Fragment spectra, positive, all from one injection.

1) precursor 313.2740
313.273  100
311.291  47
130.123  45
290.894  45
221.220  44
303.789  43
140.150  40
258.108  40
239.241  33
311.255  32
Composition C19H37O3+; not identified further. This ion alone may not settle the call. Some main peaks are unassigned, so the spectrum may be mixed. Retention time: 7.4 min.

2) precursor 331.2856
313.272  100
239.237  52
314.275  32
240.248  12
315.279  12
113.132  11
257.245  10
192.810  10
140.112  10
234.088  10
Likely formula C19H38O4 ([M+H]+, ion C19H39O4+). Retention time: 7.4 min.
Fragment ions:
113.132: C8H17+
239.237: C16H31O+ (C3H8O3 lost)
257.245: C16H33O2+ (C3H6O2 lost)
313.272: C19H37O3+ (H2O lost)

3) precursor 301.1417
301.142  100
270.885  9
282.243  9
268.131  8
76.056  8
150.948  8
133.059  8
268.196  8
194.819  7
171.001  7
Tentative composition C16H22NaO4+. Retention time: 6.6 min.

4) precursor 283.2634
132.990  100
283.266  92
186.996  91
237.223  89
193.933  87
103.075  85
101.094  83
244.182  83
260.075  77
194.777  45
Tentative composition C18H35O2+. A better scan would help confirm this. Some main peaks are unassigned, so the spectrum may be mixed. Retention time: 6.9 min.

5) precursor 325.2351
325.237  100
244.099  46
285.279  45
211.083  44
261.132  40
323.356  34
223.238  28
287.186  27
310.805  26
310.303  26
Composition C17H34NaO4+; not identified further. This ion alone may not settle the call. Some main peaks are unassigned, so the spectrum may be mixed. Retention time: 6.8 min.

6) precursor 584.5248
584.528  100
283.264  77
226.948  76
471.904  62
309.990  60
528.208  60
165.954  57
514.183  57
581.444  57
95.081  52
Tentative composition C35H70NO5+. Some main peaks are unassigned, so the spectrum may be mixed. Retention time: 9.3 min.

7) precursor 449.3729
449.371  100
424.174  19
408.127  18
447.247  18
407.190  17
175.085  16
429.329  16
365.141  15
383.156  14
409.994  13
Tentative composition C25H50N2NaO3+. This ion alone may not settle the call. Retention time: 6.6 min.

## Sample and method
Study organism: Homo sapiens
Acquired on: maXis
Study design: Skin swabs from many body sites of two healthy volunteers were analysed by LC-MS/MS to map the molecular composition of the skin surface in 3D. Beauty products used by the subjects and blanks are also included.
Title: 3D molecular analysis of skin surface -man -Woman. MS/MS Data
Accession: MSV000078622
